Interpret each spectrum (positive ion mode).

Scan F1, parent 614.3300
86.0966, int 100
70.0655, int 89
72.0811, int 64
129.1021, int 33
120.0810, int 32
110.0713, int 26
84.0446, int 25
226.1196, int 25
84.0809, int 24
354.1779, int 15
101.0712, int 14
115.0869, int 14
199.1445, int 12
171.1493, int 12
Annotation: Small ions: 171.1493 C9H19N2O+, 129.1021 C6H13N2O+, 120.0810 C8H10N+, 115.0869 C5H11N2O+, 110.0713 C5H8N3+, 101.0712 C4H9N2O+, 86.0966 C5H12N+, 84.0809 C5H10N+, 84.0446 C4H6NO+, 72.0811 C4H10N+, 70.0655 C4H8N+. Observed at 200 s.

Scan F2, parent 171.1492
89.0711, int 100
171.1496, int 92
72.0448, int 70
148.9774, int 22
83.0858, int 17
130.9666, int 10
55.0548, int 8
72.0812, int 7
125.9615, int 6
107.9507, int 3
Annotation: [M+H]+ of C9H18N2O; best candidate, uncertain: 3-Cyclohexyl-1,1-dimethylurea, CN(C)C(=O)NC1CCCCC1. Observed at 203 s.
Candidates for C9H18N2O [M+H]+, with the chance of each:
3-Cyclohexyl-1,1-dimethylurea, CN(C)C(=O)NC1CCCCC1 (0.57)
not listed (0.43)
Fragment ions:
55.0548 C4H7+
72.0448 C3H6NO+ (loss of C6H13N)
72.0812 C4H10N+ (loss of C5H9NO)
83.0858 C6H11+ (loss of C3H8N2O)
89.0711 C3H9N2O+ (loss of C6H10)
171.1496 C9H19N2O+ precursor

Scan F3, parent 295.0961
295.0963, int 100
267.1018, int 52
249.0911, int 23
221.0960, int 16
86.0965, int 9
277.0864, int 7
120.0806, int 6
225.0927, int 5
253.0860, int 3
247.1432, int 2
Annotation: Losses from the precursor: H2O to 277.0864, CO to 267.1018, CH2O2 to 249.0911, C2H2O3 to 221.0960. Small ions: 120.0806 C8H10N+, 86.0965 C5H12N+. Formula candidates: C10H19N2O6S+ 0.33. Observed at 201 s.

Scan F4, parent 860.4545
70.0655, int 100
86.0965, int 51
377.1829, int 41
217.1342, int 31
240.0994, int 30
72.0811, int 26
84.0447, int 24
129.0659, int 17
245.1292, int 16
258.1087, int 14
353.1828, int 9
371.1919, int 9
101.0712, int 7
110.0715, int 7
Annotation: Ion C40H62N9O12+, likely [M+H]+ of C40H61N9O12; structure open. Observed at 205 s.
Fragment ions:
70.0655 C4H8N+
72.0811 C4H10N+
84.0447 C4H6NO+
86.0965 C5H12N+
101.0712 C4H9N2O+
110.0715 C5H8N3+
129.0659 C5H9N2O2+
217.1342 C13H17N2O+
240.0994 C11H10N7+
245.1292 C14H17N2O2+
258.1087 C10H16N3O5+

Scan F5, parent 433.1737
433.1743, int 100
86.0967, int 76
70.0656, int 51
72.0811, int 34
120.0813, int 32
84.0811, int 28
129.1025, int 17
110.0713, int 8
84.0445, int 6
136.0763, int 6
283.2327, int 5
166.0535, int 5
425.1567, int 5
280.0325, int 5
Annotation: Ion formula probably C23H26N2NaO5+. Observed at 204 s.
Fragment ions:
70.0656 C4H8N+
72.0811 C4H10N+
84.0445 C4H6NO+
84.0811 C5H10N+
86.0967 C5H12N+
120.0813 C8H10N+
129.1025 C6H13N2O+
136.0763 C8H10NO+
433.1743 C23H26N2NaO5+ precursor

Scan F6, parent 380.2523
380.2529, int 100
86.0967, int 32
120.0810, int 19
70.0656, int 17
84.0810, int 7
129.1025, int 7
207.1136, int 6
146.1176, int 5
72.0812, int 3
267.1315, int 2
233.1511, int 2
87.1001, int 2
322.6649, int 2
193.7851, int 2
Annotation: Ion C18H35N3NaO4+, likely [M+Na]+ of C18H35N3O4; structure open. A better scan would help confirm this. Observed at 204 s.
Fragment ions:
70.0656 C4H8N+
72.0812 C4H10N+
84.0810 C5H10N+
86.0967 C5H12N+
120.0810 C8H10N+
129.1025 C6H13N2O+
146.1176 C7H16NO2+
207.1136 C11H15N2O2+
233.1511 C13H22NaO2+
267.1315 C11H20N2NaO4+
380.2529 C18H35N3NaO4+ precursor

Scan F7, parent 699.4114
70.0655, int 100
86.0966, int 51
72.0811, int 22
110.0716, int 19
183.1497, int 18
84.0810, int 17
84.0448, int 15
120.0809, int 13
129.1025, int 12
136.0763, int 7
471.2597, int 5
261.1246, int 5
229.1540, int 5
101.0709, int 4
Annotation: Small ions: 136.0763 C8H10NO+, 129.1025 C6H13N2O+, 120.0809 C8H10N+, 110.0716 C5H8N3+, 86.0966 C5H12N+, 84.0810 C5H10N+, 84.0448 C4H6NO+, 72.0811 C4H10N+, 70.0655 C4H8N+. Observed at 205 s.

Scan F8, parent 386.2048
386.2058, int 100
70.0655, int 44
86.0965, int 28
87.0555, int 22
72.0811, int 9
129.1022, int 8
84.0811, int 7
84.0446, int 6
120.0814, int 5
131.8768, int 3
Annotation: Ion formula probably C19H29N3NaO4+. Another ion of the same compound would help confirm this. Observed at 201 s.
Fragment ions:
70.0655 C4H8N+
72.0811 C4H10N+
84.0446 C4H6NO+
84.0811 C5H10N+
86.0965 C5H12N+
87.0555 C3H7N2O+
120.0814 C8H10N+
129.1022 C6H13N2O+
386.2058 C19H29N3NaO4+ precursor

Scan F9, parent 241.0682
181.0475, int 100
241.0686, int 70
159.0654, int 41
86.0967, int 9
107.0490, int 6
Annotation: [M+Na]+ of C9H14O6; probably triacetin, CC(=O)OCC(COC(C)=O)OC(C)=O or a near isomer. Observed at 196 s.
Candidates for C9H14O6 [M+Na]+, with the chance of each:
triacetin, CC(=O)OCC(COC(C)=O)OC(C)=O (0.44)
dimethyl 3-acetyloxypentanedioate, COC(=O)CC(CC(=O)OC)OC(C)=O (0.06)
not listed (0.50)
Fragment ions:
107.0490 C7H7O+
159.0654 C7H11O4+ (loss of C2H3NaO2)
181.0475 C7H10NaO4+ (loss of C2H4O2)
241.0686 C9H14NaO6+ precursor

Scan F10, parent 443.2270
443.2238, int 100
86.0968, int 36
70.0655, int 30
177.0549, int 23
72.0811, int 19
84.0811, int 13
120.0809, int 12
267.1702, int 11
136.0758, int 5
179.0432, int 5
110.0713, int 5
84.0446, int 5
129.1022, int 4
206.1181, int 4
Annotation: Small ions: 136.0758 C8H10NO+, 129.1022 C6H13N2O+, 120.0809 C8H10N+, 110.0713 C5H8N3+, 86.0968 C5H12N+, 84.0811 C5H10N+, 84.0446 C4H6NO+, 72.0811 C4H10N+, 70.0655 C4H8N+. Observed at 203 s.

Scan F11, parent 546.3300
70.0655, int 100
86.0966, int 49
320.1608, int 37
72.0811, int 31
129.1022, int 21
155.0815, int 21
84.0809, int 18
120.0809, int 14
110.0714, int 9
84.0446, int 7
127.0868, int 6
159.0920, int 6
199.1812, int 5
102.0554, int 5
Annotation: Ion C28H44N5O6+, likely [M+H]+ of C28H43N5O6; structure open. Class: Polypeptides. Observed at 197 s.
Fragment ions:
70.0655 C4H8N+
72.0811 C4H10N+
84.0446 C4H6NO+
84.0809 C5H10N+
86.0966 C5H12N+
102.0554 C4H8NO2+
110.0714 C5H8N3+
120.0809 C8H10N+
127.0868 C6H11N2O+
129.1022 C6H13N2O+
155.0815 C7H11N2O2+
159.0920 C10H11N2+
199.1812 C11H23N2O+
320.1608 C16H22N3O4+

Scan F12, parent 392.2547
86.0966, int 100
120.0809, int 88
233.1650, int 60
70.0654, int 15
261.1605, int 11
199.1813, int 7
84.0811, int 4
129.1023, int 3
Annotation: [M+H]+ of C21H33N3O4; a weak lead is Leu-Phe-Ile, CCC(C)C(NC(=O)C(Cc1ccccc1)NC(=O)C(N)CC(C)C)C(=O)O or something close to it. Observed at 202 s.
Candidates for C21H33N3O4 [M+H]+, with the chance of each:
Ile-Phe-Ile, CCC(C)C(N)C(=O)NC(Cc1ccccc1)C(=O)NC(C(=O)O)C(C)CC (0.09)
Leu-Phe-Ile, CCC(C)C(NC(=O)C(Cc1ccccc1)NC(=O)C(N)CC(C)C)C(=O)O (0.07)
Leu-Phe-Leu, CC(C)CC(N)C(=O)NC(Cc1ccccc1)C(=O)NC(CC(C)C)C(=O)O (0.05)
Ile-Phe-Leu, CCC(C)C(N)C(=O)NC(Cc1ccccc1)C(=O)NC(CC(C)C)C(=O)O (0.03)
not listed (0.76)
Fragment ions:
70.0654 C4H8N+
86.0966 C5H12N+
120.0809 C8H10N+
199.1813 C11H23N2O+
233.1650 C14H21N2O+
261.1605 C15H21N2O2+

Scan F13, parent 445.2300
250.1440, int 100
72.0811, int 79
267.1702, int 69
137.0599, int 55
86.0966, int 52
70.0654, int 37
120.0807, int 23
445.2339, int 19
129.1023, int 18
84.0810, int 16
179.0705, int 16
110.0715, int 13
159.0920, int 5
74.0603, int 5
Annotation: Small ions: 159.0920 C10H11N2+, 129.1023 C6H13N2O+, 120.0807 C8H10N+, 110.0715 C5H8N3+, 86.0966 C5H12N+, 84.0810 C5H10N+, 72.0811 C4H10N+, 70.0654 C4H8N+. Formula candidates: C19H33N4O8+ 0.11. Observed at 198 s.

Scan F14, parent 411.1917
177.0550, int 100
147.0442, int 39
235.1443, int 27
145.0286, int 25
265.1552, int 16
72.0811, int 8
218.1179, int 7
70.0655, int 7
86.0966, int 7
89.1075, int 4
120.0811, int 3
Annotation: [M+H]+ of C23H26N2O5, probably COc1cc(C=CC(=O)NCCCCNC(=O)C=Cc2ccc(O)cc2)ccc1O. Class: Cinnamic acids and derivatives. Observed at 210 s.
Candidates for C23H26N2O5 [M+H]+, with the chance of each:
COc1cc(C=CC(=O)NCCCCNC(=O)C=Cc2ccc(O)cc2)ccc1O (0.72)
Coumaroyl feruloylputrescine, COc1cc(C=CC(=O)N(CCCCN)C(=O)C=Cc2ccc(O)cc2)ccc1O (0.04)
not listed (0.24)
Fragment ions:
70.0655 C4H8N+
72.0811 C4H10N+
86.0966 C5H12N+
89.1075 C4H13N2+
145.0286 C9H5O2+
147.0442 C9H7O2+ coumaroyl acylium
177.0550 C10H9O3+ feruloyl acylium
218.1179 C13H16NO2+ (*CCCCNC(=O)C=Cc1ccc(O)cc1)
235.1443 C13H19N2O2+ (*NCCCCNC(=O)C=Cc1ccc(O)cc1)
265.1552 C14H21N2O3+

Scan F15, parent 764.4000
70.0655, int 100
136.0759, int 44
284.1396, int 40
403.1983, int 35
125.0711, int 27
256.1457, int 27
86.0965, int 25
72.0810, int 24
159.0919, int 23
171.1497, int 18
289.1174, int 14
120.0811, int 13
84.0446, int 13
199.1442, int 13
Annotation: [M+H]+ of C39H53N7O9; probably CC(C)C(N)C(=O)NC(C(=O)NC(Cc1ccc(O)cc1)C(=O)N1CCCC1C(=O)NC(Cc1c[nH]c2ccccc12)C(=O)NC(C(=O)O)C(C)O)C(C)C or a near isomer. Class: Polypeptides. Observed at 196 s.
Candidates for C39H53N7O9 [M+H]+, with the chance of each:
CC(C)C(N)C(=O)NC(C(=O)NC(Cc1ccc(O)cc1)C(=O)N1CCCC1C(=O)NC(Cc1c[nH]c2ccccc12)C(=O)NC(C(=O)O)C(C)O)C(C)C (0.76)
not listed (0.24)
Fragment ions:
70.0655 C4H8N+
72.0810 C4H10N+
84.0446 C4H6NO+
86.0965 C5H12N+
120.0811 C8H10N+
125.0711 C6H9N2O+
136.0759 C8H10NO+
159.0919 C10H11N2+
171.1497 C9H19N2O+
199.1442 C10H19N2O2+
284.1396 C16H18N3O2+
289.1174 C13H15N5O3+•
403.1983 C20H27N4O5+

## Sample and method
Organism: Mus musculus
MS platform: Q Exactive
Study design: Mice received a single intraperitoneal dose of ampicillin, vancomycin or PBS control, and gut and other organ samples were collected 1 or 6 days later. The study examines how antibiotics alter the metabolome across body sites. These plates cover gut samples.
Material: stomach
Extract: methanol-water (1:1)
Method: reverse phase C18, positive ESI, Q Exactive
Dataset: ABX 3D Mouse Plates 1-16
Keywords: 3DMouse
MassIVE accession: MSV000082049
